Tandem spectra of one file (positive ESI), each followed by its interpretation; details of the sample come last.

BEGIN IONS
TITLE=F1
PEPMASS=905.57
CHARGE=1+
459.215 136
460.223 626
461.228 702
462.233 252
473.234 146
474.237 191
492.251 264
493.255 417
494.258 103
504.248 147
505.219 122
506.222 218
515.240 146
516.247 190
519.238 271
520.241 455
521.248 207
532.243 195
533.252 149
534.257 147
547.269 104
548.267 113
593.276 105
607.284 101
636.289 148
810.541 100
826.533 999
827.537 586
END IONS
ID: C55H75N4O7+; most likely C55H74N4O7 as [M+H]+. No structure assigned. What was isolated is the M+2 isotope of that ion. It comes off at 10.7 min.

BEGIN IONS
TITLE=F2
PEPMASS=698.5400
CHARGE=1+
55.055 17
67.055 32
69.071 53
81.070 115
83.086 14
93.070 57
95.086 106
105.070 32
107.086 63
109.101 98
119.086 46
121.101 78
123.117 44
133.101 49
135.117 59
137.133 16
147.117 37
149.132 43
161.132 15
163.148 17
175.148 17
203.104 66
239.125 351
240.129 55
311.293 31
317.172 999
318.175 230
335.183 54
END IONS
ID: Low-mass fragments fit 109.101 C8H13+, 107.086 C8H11+, 95.086 C7H11+, 93.070 C7H9+, 81.070 C6H9+, 69.071 C5H9+. No confident formula. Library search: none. It comes off at 10.8 min.

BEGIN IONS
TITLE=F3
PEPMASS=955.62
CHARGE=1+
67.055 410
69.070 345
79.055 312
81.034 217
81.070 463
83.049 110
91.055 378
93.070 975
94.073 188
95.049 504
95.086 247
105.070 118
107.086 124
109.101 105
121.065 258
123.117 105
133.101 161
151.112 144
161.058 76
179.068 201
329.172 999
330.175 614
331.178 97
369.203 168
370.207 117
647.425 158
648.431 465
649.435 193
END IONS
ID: Low-mass fragments fit 151.112 C10H15O+, 121.065 C8H9O+, 109.101 C8H13+, 107.086 C8H11+, 105.070 C8H9+, 95.086 C7H11+, 95.049 C6H7O+, 93.070 C7H9+, 91.055 C7H7+, 83.049 C5H7O+, 81.070 C6H9+, 81.034 C5H5O+, 79.055 C6H7+, 69.070 C5H9+, 67.055 C5H7+. Possible markers: 91.055 (benzyl or tropylium). No confident formula. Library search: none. It comes off at 10.6 min.

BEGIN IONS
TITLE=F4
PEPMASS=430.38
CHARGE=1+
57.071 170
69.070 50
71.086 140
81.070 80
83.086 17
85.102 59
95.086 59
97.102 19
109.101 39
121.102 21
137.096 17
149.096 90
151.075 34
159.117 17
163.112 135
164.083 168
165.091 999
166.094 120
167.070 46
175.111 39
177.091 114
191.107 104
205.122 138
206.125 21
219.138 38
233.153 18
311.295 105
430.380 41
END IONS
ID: Low-mass fragments fit 149.096 C10H13O+, 95.086 C7H11+, 85.102 C6H13+, 81.070 C6H9+, 71.086 C5H11+, 69.070 C5H9+. No confident formula. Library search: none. It comes off at 10.7 min.

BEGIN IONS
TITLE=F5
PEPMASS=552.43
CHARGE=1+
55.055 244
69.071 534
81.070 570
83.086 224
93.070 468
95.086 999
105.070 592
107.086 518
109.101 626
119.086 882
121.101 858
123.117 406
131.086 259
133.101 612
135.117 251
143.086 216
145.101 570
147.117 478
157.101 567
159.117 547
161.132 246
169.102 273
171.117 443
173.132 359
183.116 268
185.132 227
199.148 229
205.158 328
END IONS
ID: Low-mass fragments fit 173.132 C13H17+, 171.117 C13H15+, 169.102 C13H13+, 161.132 C12H17+, 159.117 C12H15+, 157.101 C12H13+, 143.086 C11H11+, 131.086 C10H11+, 119.086 C9H11+, 109.101 C8H13+, 107.086 C8H11+, 105.070 C8H9+, 95.086 C7H11+, 93.070 C7H9+, 83.086 C6H11+, 81.070 C6H9+, 69.071 C5H9+, 55.055 C4H7+. No confident formula. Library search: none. It comes off at 10.6 min.

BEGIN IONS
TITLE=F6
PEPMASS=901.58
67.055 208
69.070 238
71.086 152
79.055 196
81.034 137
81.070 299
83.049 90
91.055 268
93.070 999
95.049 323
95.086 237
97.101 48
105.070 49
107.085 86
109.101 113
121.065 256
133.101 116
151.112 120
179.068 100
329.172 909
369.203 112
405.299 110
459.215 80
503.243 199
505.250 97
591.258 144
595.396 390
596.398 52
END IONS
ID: Low-mass fragments fit 121.065 C8H9O+, 109.101 C8H13+, 107.085 C8H11+, 95.086 C7H11+, 95.049 C6H7O+, 93.070 C7H9+, 91.055 C7H7+, 83.049 C5H7O+, 81.070 C6H9+, 81.034 C5H5O+, 79.055 C6H7+, 71.086 C5H11+, 69.070 C5H9+, 67.055 C5H7+. Possible markers: 91.055 (benzyl or tropylium). No confident formula. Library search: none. It comes off at 10.6 min.

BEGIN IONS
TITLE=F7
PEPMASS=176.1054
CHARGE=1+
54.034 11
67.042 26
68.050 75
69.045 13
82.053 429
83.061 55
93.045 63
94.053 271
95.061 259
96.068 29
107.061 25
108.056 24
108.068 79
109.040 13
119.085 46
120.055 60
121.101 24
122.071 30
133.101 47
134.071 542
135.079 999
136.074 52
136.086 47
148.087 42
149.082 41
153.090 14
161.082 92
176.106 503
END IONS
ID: Low-mass fragments fit 161.082 C8H9N4+, 134.071 C7H8N3+, 120.055 C6H6N3+, 68.050 C4H6N+. No confident formula. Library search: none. It comes off at 10.8 min.

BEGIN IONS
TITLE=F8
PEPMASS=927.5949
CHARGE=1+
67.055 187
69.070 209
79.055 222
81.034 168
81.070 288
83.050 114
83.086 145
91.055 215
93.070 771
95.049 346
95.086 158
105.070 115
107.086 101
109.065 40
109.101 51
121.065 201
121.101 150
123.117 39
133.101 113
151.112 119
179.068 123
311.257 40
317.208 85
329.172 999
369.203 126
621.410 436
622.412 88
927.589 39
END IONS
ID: Low-mass fragments fit 151.112 C10H15O+, 121.065 C8H9O+, 109.101 C8H13+, 107.086 C8H11+, 105.070 C8H9+, 95.086 C7H11+, 95.049 C6H7O+, 93.070 C7H9+, 91.055 C7H7+, 83.086 C6H11+, 83.050 C5H7O+, 81.070 C6H9+, 81.034 C5H5O+, 79.055 C6H7+, 69.070 C5H9+, 67.055 C5H7+. Possible markers: 91.055 (benzyl or tropylium). No confident formula. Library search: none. It comes off at 10.6 min.

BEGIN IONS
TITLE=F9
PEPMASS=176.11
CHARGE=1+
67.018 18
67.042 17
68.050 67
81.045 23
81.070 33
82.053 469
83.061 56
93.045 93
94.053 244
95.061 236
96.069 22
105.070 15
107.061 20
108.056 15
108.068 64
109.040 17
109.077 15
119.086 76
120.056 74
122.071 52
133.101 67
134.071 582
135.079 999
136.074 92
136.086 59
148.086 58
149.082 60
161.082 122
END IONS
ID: No confident formula. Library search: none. It comes off at 10.7 min.

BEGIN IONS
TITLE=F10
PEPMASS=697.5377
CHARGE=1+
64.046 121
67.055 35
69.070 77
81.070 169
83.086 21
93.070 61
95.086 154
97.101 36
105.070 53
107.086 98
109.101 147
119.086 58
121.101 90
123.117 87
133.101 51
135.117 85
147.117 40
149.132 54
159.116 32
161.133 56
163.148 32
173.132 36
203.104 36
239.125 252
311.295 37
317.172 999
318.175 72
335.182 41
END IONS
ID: Low-mass fragments fit 161.133 C12H17+, 149.132 C11H17+, 119.086 C9H11+, 109.101 C8H13+, 107.086 C8H11+, 105.070 C8H9+, 95.086 C7H11+, 93.070 C7H9+, 81.070 C6H9+, 69.070 C5H9+. No confident formula. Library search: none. It comes off at 10.7 min.

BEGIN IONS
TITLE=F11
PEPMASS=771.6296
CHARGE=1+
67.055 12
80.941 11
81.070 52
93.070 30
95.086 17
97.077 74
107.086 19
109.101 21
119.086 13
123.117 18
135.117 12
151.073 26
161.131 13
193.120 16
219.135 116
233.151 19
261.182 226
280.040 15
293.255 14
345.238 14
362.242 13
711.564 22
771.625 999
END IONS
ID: Low-mass fragments fit 119.086 C9H11+, 109.101 C8H13+, 107.086 C8H11+, 97.077 C5H9N2+, 95.086 C7H11+, 93.070 C7H9+, 81.070 C6H9+, 67.055 C5H7+. No confident formula. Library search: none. It comes off at 10.8 min.

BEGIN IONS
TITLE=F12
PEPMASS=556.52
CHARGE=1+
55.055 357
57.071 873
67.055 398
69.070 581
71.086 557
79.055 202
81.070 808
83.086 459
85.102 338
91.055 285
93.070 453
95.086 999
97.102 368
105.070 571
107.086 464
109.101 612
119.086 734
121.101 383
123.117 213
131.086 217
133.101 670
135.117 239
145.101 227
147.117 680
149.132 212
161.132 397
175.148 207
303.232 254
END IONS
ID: Low-mass fragments fit 161.132 C12H17+, 149.132 C11H17+, 131.086 C10H11+, 119.086 C9H11+, 109.101 C8H13+, 107.086 C8H11+, 105.070 C8H9+, 97.102 C7H13+, 95.086 C7H11+, 93.070 C7H9+, 91.055 C7H7+, 85.102 C6H13+, 83.086 C6H11+, 81.070 C6H9+, 79.055 C6H7+, 71.086 C5H11+, 69.070 C5H9+, 67.055 C5H7+, 57.071 C4H9+, 55.055 C4H7+. Possible markers: 91.055 (benzyl or tropylium). No confident formula. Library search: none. It comes off at 10.6 min.

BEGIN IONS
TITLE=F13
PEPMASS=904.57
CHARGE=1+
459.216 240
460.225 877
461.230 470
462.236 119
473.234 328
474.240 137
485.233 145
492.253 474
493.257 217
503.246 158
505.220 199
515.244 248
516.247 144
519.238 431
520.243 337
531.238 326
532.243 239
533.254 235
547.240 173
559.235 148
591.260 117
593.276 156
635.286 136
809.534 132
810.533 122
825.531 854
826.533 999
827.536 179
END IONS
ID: C55H75N4O7+; most likely C55H74N4O7 as [M+H]+. No structure assigned. What was isolated is the M+1 isotope of that ion. It comes off at 10.6 min.

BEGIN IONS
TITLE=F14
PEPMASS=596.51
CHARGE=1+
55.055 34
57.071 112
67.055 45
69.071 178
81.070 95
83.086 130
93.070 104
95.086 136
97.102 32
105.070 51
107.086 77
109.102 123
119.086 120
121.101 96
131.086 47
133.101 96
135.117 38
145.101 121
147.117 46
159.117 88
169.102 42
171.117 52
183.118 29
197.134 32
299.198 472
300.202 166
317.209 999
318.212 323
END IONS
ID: Low-mass fragments fit 171.117 C13H15+, 159.117 C12H15+, 119.086 C9H11+, 109.102 C8H13+, 107.086 C8H11+, 105.070 C8H9+, 95.086 C7H11+, 93.070 C7H9+, 83.086 C6H11+, 81.070 C6H9+, 69.071 C5H9+, 57.071 C4H9+. No confident formula. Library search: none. It comes off at 10.6 min.

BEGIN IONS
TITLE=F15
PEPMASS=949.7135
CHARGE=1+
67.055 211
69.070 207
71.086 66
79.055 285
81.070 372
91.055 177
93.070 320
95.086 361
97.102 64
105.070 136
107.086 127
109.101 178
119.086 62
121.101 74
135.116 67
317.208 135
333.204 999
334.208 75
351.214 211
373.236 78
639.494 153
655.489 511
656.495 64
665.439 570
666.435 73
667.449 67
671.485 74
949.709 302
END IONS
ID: Low-mass fragments fit 119.086 C9H11+, 109.101 C8H13+, 107.086 C8H11+, 105.070 C8H9+, 97.102 C7H13+, 95.086 C7H11+, 93.070 C7H9+, 91.055 C7H7+, 81.070 C6H9+, 79.055 C6H7+, 71.086 C5H11+, 69.070 C5H9+, 67.055 C5H7+. Possible markers: 91.055 (benzyl or tropylium). No confident formula. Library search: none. It comes off at 10.7 min.

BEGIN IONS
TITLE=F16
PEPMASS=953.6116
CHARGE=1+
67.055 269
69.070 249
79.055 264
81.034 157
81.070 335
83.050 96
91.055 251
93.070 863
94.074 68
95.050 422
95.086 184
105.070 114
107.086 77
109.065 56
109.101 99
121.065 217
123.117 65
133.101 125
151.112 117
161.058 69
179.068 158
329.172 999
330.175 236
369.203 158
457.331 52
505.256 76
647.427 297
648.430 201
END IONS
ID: Low-mass fragments fit 151.112 C10H15O+, 121.065 C8H9O+, 109.101 C8H13+, 109.065 C7H9O+, 107.086 C8H11+, 105.070 C8H9+, 95.086 C7H11+, 95.050 C6H7O+, 93.070 C7H9+, 91.055 C7H7+, 83.050 C5H7O+, 81.070 C6H9+, 81.034 C5H5O+, 79.055 C6H7+, 69.070 C5H9+, 67.055 C5H7+. Possible markers: 91.055 (benzyl or tropylium). No confident formula. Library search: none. It comes off at 10.6 min.

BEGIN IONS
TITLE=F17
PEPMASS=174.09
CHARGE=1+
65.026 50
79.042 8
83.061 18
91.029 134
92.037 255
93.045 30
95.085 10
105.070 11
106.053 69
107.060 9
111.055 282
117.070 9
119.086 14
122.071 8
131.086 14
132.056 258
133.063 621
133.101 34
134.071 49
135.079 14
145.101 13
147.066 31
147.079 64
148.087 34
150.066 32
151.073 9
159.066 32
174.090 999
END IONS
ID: Low-mass fragments fit 132.056 C7H6N3+. No confident formula. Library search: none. It comes off at 10.7 min.

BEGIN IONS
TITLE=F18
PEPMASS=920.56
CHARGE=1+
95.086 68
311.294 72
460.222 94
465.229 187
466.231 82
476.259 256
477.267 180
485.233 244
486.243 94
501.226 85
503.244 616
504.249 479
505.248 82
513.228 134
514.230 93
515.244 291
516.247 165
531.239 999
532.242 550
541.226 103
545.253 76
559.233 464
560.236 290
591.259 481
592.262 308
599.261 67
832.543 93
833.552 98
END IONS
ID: C55H75N4O8+; most likely C55H74N4O8 as [M+H]+. No structure assigned. What was isolated is the M+1 isotope of that ion. It comes off at 10.7 min.

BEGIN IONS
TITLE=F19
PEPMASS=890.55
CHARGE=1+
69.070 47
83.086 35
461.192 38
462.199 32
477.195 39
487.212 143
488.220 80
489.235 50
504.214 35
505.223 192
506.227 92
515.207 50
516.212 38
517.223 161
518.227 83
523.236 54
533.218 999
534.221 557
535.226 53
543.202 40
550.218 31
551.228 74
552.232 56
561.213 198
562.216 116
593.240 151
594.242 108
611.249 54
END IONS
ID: C54H73N4O7+; most likely C54H72N4O7 as [M+H]+. No structure assigned. What was isolated is the M+1 isotope of that ion. It comes off at 10.7 min.

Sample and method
Sample origin: Euphorbiaceae
Instrument: Q-Exactive Plus
Preparation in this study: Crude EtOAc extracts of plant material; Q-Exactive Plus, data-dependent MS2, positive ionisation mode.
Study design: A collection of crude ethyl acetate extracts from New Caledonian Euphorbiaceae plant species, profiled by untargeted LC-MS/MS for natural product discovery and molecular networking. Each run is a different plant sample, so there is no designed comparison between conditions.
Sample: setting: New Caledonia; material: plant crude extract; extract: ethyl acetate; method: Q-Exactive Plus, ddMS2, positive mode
Project: New Caledonian Euphorbiaceae part1
